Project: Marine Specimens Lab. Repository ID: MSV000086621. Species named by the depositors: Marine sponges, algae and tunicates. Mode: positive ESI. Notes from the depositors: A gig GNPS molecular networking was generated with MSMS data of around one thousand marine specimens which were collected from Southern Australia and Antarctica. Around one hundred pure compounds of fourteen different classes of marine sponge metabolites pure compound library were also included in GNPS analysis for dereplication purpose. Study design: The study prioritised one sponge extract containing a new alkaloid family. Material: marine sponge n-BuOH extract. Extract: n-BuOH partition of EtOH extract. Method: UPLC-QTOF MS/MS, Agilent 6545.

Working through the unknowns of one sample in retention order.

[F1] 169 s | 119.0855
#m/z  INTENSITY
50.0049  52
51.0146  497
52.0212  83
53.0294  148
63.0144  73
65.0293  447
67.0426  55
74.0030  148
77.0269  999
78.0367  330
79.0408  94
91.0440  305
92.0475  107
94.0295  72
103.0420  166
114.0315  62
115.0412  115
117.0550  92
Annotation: The ion is C9H11+. This scan alone may not settle the call. Much of the strong signal is not assigned to this ion.

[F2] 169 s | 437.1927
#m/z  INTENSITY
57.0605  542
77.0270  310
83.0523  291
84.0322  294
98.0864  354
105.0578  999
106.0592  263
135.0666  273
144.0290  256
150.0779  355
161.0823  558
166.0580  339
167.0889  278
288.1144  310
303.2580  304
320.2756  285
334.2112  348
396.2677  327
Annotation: Best ion formula, uncertain: C24H30NaO6+. This scan alone may not settle the call. Much of the strong signal is not assigned to this ion.

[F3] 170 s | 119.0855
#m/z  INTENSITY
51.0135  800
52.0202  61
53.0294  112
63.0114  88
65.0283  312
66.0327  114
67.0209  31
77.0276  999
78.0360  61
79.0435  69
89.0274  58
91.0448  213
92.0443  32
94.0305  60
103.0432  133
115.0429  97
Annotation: The ion is C9H11+. This scan alone may not settle the call. Much of the strong signal is not assigned to this ion.

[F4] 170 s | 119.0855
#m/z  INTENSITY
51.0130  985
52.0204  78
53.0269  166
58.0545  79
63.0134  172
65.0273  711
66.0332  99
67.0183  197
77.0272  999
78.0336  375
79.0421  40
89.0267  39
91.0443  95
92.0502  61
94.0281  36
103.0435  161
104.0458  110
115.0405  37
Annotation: The ion is C9H11+. This scan alone may not settle the call. Much of the strong signal is not assigned to this ion.

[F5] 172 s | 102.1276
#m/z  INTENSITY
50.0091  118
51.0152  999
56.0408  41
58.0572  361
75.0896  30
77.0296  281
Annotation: Best ion formula, uncertain: C6H16N+. Much of the strong signal is not assigned to this ion.

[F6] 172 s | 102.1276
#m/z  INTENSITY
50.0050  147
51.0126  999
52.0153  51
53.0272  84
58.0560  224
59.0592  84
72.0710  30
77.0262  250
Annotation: Best ion formula, uncertain: C6H16N+. Much of the strong signal is not assigned to this ion.

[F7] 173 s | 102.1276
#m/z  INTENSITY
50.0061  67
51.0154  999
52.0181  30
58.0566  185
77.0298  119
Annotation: Best ion formula, uncertain: C6H16N+. Much of the strong signal is not assigned to this ion.

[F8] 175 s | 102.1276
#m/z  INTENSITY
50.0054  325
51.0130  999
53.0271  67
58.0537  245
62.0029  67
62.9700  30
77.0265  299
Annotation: Best ion formula, uncertain: C6H16N+. Much of the strong signal is not assigned to this ion.

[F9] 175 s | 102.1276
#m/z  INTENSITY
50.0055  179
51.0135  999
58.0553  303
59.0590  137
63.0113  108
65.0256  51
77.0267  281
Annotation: Best ion formula, uncertain: C6H16N+. Much of the strong signal is not assigned to this ion.

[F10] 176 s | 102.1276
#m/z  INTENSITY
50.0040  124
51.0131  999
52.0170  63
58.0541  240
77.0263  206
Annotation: Best ion formula, uncertain: C6H16N+. Much of the strong signal is not assigned to this ion.

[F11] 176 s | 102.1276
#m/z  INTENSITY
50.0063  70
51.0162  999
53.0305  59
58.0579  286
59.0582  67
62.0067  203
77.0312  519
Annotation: Best ion formula, uncertain: C6H16N+. Much of the strong signal is not assigned to this ion.

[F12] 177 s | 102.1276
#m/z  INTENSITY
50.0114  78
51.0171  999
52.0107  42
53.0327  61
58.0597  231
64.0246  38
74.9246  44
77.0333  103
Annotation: Best ion formula, uncertain: C6H16N+. Much of the strong signal is not assigned to this ion.

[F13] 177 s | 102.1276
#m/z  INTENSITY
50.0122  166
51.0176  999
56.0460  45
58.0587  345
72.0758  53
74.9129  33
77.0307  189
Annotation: Best ion formula, uncertain: C6H16N+. Much of the strong signal is not assigned to this ion.

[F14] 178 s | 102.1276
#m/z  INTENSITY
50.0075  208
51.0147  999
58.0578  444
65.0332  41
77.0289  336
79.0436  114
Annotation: Best ion formula, uncertain: C6H16N+. Much of the strong signal is not assigned to this ion.

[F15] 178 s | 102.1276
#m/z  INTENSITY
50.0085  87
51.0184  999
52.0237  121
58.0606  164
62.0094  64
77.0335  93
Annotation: Best ion formula, uncertain: C6H16N+. Much of the strong signal is not assigned to this ion.

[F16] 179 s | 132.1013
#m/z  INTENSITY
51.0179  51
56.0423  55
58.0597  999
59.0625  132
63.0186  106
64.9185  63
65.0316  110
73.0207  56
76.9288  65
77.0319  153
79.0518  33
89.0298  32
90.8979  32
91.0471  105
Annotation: The ion is C6H14NO2+. This scan alone may not settle the call. Much of the strong signal is not assigned to this ion.

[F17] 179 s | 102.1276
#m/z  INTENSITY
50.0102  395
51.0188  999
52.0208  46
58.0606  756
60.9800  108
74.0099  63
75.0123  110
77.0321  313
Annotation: Best ion formula, uncertain: C6H16N+. Much of the strong signal is not assigned to this ion.

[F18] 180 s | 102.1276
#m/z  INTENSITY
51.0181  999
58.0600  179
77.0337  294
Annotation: Best ion formula, uncertain: C6H16N+. Much of the strong signal is not assigned to this ion.

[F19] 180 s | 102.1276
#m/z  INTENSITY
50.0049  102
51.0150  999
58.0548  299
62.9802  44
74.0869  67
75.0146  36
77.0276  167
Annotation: Best ion formula, uncertain: C6H16N+. Much of the strong signal is not assigned to this ion.

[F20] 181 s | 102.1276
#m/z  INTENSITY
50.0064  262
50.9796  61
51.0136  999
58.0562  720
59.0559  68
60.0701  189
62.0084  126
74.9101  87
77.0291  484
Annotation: Best ion formula, uncertain: C6H16N+. Much of the strong signal is not assigned to this ion.

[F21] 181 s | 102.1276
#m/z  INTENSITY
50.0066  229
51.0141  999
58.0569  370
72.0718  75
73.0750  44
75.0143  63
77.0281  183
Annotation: Best ion formula, uncertain: C6H16N+. Much of the strong signal is not assigned to this ion.

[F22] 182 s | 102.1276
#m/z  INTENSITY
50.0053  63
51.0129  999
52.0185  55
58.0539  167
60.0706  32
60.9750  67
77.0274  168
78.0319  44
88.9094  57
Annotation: Best ion formula, uncertain: C6H16N+. Much of the strong signal is not assigned to this ion.

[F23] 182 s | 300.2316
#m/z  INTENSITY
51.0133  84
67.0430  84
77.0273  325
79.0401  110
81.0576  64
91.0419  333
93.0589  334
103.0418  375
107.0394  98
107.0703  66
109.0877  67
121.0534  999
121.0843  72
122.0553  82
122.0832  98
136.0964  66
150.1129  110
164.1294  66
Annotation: Formula: undetermined. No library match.

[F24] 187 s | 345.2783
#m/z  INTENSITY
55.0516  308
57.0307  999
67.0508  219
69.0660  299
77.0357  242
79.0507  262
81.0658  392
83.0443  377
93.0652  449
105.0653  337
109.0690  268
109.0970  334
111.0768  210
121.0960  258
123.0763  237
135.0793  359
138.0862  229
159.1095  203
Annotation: Small ions: 121.0960 C4H13N2O2+. Formula: undetermined. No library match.

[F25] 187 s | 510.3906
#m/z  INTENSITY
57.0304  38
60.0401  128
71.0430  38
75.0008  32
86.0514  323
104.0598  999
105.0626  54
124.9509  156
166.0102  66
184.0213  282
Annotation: The ion is C26H57NO6P+. This scan alone may not settle the call.
